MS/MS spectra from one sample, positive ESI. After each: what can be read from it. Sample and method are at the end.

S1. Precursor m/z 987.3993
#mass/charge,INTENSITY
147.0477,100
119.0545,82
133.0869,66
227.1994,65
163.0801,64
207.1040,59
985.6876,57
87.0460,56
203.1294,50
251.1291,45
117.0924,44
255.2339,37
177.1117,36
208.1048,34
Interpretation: Low-mass fragments fit 133.0869 C6H13O3+. Commonly read as 133.0869 (polyethylene glycol unit), though other structures fit. Formula: undetermined. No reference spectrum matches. Retention time: 9.6 min.

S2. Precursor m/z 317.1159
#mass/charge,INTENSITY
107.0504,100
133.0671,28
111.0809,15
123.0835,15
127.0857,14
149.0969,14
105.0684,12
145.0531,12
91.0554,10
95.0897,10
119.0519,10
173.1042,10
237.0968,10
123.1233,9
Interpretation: Low-mass fragments fit 149.0969 C10H13O+, 111.0809 C7H11O+. Formula: undetermined. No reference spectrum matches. Retention time: 3.7 min.

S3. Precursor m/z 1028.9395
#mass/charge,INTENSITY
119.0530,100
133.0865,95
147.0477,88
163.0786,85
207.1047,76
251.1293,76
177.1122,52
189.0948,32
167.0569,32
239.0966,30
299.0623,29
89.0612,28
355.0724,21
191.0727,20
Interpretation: Low-mass fragments fit 133.0865 C6H13O3+. Commonly read as 133.0865 (polyethylene glycol unit), though other structures fit. Formula: undetermined. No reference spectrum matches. Retention time: 9.6 min.

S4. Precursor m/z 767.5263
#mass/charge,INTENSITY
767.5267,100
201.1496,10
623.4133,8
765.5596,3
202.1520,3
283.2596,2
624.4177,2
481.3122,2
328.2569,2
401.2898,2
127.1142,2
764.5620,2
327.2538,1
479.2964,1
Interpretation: Formula: undetermined. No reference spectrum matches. Retention time: 9.0 min.

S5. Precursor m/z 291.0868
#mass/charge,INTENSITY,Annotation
161.0605,100,C10H9O2+
133.0657,45,C9H9O+
139.0412,22,
162.0603,15,
134.0688,13,
123.0447,10,C7H7O2+
178.0756,9,
257.9682,8,
147.0504,8,
149.1203,8,
233.1911,8,
103.0664,7,
157.0984,7,
103.0523,7,
Interpretation: C15H15O6+; most likely C15H14O6 as [M+H]+. No structure assigned. Retention time: 0.6 min.

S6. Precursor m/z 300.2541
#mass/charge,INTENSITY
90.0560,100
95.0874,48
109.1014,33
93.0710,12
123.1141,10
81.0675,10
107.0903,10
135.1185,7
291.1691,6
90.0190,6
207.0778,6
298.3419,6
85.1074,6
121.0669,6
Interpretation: Low-mass fragments fit 109.1014 C8H13+, 93.0710 C7H9+, 90.0560 C3H8NO2+. Formula: undetermined. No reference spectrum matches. Retention time: 6.4 min.

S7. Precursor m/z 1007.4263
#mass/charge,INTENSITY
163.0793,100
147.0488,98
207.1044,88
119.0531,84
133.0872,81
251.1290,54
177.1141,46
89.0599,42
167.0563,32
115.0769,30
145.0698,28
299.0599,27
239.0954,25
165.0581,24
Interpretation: Low-mass fragments fit 89.0599 C4H9O2+. Commonly read as 89.0599 (polyethylene glycol unit), though other structures fit. Formula: undetermined. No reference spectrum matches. Retention time: 9.8 min.

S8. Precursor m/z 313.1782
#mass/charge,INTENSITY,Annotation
161.0967,100,C11H13O+
135.0445,70,C8H7O2+
162.0994,18,
136.0474,14,
311.1617,9,
147.0455,9,
105.0337,8,C7H5O+
151.1113,8,C10H15O+
150.0668,8,
296.3304,8,
105.0710,7,
146.0730,7,
122.0737,7,
255.0976,7,
Interpretation: Best ion formula, uncertain: C20H25O3+. Retention time: 7.2 min.

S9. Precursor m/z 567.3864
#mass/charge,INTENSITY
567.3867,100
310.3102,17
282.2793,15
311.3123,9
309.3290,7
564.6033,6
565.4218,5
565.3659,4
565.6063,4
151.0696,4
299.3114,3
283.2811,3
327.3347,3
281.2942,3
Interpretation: The ion is C30H56NaO8+. This ion alone may not settle the call. Retention time: 8.1 min.

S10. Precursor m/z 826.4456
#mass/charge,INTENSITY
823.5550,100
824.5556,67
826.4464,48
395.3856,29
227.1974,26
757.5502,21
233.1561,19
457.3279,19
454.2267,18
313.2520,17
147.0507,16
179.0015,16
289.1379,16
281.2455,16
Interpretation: Formula: undetermined. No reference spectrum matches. Retention time: 9.4 min.

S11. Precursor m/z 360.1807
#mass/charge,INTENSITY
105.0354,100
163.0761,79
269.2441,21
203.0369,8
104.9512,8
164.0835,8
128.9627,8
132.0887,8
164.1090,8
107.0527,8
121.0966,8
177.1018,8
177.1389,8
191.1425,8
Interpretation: Best ion formula, uncertain: C20H26NO5+. Much of the strong signal is not assigned to this ion. Retention time: 6.1 min.

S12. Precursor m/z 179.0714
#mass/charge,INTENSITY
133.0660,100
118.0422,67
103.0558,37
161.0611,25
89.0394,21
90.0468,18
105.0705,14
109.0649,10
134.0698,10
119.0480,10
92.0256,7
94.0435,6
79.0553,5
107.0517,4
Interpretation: The ion is C10H11O3+. This scan alone may not settle the call. Retention time: 7.1 min.

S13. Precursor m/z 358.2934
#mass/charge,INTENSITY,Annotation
201.1494,100,C11H21O3+
356.2858,30,
145.1233,15,C8H17O2+
109.1037,13,
105.0777,11,
119.0858,9,C9H11+
202.1468,9,
327.2514,8,C19H35O4+ (loss of CH5N)
161.1301,8,
163.1130,7,
137.0949,7,
149.1301,7,
107.0864,7,C8H11+
120.0863,7,
Interpretation: Best ion formula, uncertain: C20H40NO4+. This scan alone may not settle the call. Retention time: 6.8 min.

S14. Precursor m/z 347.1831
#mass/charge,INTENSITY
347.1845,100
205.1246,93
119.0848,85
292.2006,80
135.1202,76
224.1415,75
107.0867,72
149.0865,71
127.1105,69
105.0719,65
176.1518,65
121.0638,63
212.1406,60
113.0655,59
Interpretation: Best ion formula, uncertain: C20H27O5+. This scan alone may not settle the call. Much of the strong signal is not assigned to this ion. Retention time: 4.1 min.

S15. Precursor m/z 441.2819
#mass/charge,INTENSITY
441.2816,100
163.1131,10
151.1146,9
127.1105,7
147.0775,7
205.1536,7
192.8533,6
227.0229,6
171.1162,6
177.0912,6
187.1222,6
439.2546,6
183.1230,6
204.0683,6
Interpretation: Best ion formula, uncertain: C22H42NaO7+. This ion alone may not settle the call. Retention time: 6.2 min.

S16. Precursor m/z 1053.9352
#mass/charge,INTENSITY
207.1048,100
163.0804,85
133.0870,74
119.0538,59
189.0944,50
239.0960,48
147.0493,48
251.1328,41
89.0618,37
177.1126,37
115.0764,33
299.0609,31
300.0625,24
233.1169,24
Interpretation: Low-mass fragments fit 133.0870 C6H13O3+, 115.0764 C6H11O2+. Commonly read as 133.0870 (polyethylene glycol unit), though other structures fit. Formula: undetermined. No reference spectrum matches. Retention time: 9.4 min.

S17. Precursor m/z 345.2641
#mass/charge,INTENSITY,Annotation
201.1493,100,C11H21O3+
145.1232,27,C8H17O2+
202.1525,11,
327.2511,4,
99.1189,3,
117.0918,3,
103.0763,3,
Interpretation: Best ion formula, uncertain: C19H37O5+. Retention time: 6.7 min.

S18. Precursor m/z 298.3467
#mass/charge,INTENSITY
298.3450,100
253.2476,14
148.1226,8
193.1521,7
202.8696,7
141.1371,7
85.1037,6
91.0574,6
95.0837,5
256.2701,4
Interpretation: Best ion formula, uncertain: C20H44N+. Retention time: 7.0 min.

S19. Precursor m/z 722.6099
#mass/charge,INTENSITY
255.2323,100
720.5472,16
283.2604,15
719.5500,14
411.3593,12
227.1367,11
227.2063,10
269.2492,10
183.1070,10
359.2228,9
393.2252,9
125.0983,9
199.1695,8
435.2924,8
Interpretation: Formula: undetermined. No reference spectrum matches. Retention time: 9.7 min.

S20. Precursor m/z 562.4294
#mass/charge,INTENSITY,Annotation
201.1497,100,C11H21O3+
327.2526,59,C19H35O4+
282.2788,40,C18H36NO+
310.3090,21,C20H40NO+
263.1595,18,
283.2846,16,
401.2872,11,
179.1268,8,C8H19O4+
304.1621,8,
527.3987,8,
311.2940,8,C20H39O2+
125.1021,7,
299.3124,7,
193.0910,6,
Interpretation: The ion is C30H60NO8+. Class: Glycerolipids. This scan alone may not settle the call. Retention time: 8.1 min.

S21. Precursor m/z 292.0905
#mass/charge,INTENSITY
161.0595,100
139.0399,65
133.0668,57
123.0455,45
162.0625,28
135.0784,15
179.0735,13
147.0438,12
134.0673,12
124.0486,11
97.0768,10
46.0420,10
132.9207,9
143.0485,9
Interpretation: Best ion formula, uncertain: C15H15O6+. The selected precursor is its M+1 isotope peak. Retention time: 1.8 min.

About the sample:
Organism: Homo sapiens
Acquired on: maXis
This injection: extract: methanol 100%; method: reverse phase C18, ESI positive, maXis Impact HD; treatment: immunosuppressant therapy after organ transplant; side: Left; clinical group: transplant recipients, chronic illness; time: lab visit; material: face skin swab
Title: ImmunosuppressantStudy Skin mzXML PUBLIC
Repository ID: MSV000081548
